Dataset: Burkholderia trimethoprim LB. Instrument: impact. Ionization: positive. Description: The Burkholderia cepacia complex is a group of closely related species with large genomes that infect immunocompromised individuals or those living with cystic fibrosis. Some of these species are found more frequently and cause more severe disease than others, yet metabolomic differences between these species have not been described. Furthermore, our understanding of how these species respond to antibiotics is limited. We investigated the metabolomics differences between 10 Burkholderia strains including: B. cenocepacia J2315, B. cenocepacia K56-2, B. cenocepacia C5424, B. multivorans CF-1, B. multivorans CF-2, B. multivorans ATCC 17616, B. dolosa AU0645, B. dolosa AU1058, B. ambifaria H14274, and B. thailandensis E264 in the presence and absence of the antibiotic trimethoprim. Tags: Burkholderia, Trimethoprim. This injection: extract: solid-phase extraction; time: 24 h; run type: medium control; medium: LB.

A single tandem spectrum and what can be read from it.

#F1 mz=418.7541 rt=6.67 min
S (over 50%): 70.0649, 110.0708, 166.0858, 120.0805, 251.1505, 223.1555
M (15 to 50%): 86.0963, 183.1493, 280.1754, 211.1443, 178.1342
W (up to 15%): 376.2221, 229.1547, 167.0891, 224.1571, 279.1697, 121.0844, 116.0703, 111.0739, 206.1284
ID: Small ions: 116.0703 C5H10NO2+, 110.0708 C5H8N3+, 86.0963 C5H12N+, 70.0649 C4H8N+.
